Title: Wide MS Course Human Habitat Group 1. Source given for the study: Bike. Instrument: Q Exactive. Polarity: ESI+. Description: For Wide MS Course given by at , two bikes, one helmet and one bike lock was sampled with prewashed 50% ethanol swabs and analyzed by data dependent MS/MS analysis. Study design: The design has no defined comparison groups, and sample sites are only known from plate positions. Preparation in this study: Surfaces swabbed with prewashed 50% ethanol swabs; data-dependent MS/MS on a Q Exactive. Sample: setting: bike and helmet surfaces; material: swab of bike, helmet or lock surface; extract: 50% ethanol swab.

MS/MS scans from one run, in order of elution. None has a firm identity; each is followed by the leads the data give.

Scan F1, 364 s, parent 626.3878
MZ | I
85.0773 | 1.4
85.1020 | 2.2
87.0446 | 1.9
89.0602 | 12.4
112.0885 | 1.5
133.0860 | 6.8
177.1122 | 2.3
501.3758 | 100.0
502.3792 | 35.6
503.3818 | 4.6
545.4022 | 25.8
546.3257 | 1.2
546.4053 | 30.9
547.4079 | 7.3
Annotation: Fragments with one fitting formula: 133.0860 C6H13O3+, 89.0602 C4H9O2+.

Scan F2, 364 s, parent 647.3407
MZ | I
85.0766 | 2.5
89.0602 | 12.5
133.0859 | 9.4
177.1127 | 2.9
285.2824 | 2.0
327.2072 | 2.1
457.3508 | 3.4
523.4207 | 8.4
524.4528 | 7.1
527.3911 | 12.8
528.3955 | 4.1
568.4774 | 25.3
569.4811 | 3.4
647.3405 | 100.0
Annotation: Fragments with one fitting formula: 133.0859 C6H13O3+, 89.0602 C4H9O2+, 85.0766 C4H9N2+.

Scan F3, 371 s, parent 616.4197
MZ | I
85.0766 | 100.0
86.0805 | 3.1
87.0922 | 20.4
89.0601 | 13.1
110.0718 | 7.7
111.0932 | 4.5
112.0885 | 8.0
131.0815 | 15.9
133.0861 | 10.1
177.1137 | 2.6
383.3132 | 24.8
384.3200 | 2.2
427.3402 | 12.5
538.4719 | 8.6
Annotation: Fragments with one fitting formula: 133.0861 C6H13O3+, 131.0815 C5H11N2O2+, 89.0601 C4H9O2+, 87.0922 C4H11N2+, 85.0766 C4H9N2+.

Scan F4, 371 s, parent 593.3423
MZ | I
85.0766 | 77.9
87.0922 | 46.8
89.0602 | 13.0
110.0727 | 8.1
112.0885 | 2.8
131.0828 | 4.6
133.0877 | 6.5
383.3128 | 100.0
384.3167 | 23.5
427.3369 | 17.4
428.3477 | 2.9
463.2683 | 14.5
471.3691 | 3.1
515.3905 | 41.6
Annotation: Fragments with one fitting formula: 89.0602 C4H9O2+, 87.0922 C4H11N2+, 85.0766 C4H9N2+.

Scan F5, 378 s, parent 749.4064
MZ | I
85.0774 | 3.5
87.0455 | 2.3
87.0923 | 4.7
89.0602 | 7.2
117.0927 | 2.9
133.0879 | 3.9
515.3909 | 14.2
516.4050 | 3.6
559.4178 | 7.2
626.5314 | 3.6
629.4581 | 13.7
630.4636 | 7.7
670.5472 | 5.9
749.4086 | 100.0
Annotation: Fragments with one fitting formula: 89.0602 C4H9O2+, 87.0923 C4H11N2+.

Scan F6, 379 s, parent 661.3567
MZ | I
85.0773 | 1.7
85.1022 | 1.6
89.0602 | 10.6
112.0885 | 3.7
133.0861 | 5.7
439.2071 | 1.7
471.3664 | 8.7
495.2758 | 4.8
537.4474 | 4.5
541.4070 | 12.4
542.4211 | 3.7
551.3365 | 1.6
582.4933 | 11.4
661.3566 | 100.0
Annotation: Fragments with one fitting formula: 133.0861 C6H13O3+, 89.0602 C4H9O2+.

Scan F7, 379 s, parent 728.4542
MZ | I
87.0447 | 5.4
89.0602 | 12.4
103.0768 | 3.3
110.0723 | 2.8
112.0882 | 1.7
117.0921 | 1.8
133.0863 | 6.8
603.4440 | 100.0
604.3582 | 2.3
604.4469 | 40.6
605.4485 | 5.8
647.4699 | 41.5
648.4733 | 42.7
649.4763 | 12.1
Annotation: Fragments with one fitting formula: 133.0863 C6H13O3+, 89.0602 C4H9O2+, 87.0447 C4H7O2+.

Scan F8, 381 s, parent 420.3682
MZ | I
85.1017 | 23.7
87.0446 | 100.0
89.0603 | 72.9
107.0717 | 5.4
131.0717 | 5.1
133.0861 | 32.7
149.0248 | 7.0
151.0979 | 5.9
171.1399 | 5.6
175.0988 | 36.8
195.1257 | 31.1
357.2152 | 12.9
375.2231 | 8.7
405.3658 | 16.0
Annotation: Best ion formula, uncertain: C23H50NO5+. This ion alone may not settle the call.
Annotated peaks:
  87.0446 = C4H7O2+
  85.1017 = C6H13+

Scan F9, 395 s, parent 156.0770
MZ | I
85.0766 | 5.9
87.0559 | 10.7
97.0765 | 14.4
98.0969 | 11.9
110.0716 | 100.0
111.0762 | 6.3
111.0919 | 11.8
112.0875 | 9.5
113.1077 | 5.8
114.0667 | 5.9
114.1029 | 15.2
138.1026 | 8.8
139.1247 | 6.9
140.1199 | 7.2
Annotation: Tentatively histidine, NC(Cc1c[nH]cn1)C(=O)O (C6H9N3O2, [M+H]+).
Annotated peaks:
  114.0667 = C4H8N3O+ (loss of C2H2O)
  112.0875 = C5H10N3+ (loss of CO2)
  110.0716 = C5H8N3+ (loss of CH2O2)
  97.0765 = C5H9N2+ (loss of CHNO2)
  87.0559 = C3H7N2O+ (loss of C3H3NO)
  85.0766 = C4H9N2+ (loss of C2HNO2)
Candidates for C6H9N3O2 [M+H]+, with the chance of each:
  0.54 histidine, NC(Cc1c[nH]cn1)C(=O)O
  0.46 something else

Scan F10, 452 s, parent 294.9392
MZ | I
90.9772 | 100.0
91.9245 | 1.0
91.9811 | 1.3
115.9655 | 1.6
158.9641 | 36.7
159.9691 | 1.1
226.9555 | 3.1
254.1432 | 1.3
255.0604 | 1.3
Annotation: Likely inorganic or metal-containing ion.

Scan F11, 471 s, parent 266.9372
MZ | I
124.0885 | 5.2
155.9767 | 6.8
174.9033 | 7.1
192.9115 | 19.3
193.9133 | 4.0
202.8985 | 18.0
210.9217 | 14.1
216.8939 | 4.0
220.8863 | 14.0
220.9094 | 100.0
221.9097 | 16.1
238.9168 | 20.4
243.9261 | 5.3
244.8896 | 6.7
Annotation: Likely inorganic or metal-containing ion.
